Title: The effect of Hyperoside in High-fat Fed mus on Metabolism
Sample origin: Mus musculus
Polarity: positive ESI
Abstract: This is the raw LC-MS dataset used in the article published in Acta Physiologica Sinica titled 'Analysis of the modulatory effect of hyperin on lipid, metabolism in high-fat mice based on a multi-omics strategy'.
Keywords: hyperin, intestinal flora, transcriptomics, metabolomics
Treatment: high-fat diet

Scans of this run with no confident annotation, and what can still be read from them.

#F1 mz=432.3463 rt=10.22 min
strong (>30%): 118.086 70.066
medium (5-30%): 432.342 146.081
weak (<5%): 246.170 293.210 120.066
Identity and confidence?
Best ion formula, uncertain: C27H46NO3+.
Peak assignments: 70.066: C4H8N+; 118.086: C5H12NO2+; 146.081: C6H12NO3+; 432.342: C27H46NO3+ (precursor)

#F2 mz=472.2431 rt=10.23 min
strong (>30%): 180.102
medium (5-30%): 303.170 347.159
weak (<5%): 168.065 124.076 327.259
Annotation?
Tentative formulas, best first: C25H34N3O6+, score 0.57. The first would be C25H33N3O6 as [M+H]+. Assuming C25H34N3O6+: main product ions: 347.159 C18H23N2O5+, 303.170 C17H23N2O3+, 180.102 C10H14NO2+, 168.065 C8H10NO3+. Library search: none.

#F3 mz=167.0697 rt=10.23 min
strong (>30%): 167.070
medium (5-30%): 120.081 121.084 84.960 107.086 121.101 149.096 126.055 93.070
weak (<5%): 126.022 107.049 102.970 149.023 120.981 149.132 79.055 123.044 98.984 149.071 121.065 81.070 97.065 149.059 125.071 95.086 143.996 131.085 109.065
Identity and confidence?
Mass differences fit CH2O2 to 121.065, C2H4O2 to 107.049, C2H2O3 to 93.070, C3H2O3 to 81.070. Small ions: 126.055 C6H8NO2+, 125.071 C6H9N2O+, 123.044 C7H7O2+, 121.065 C8H9O+, 109.065 C7H9O+, 107.086 C8H11+, 107.049 C7H7O+, 97.065 C6H9O+, 95.086 C7H11+, 93.070 C7H9+, 81.070 C6H9+, 79.055 C6H7+. Formula: undetermined. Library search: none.
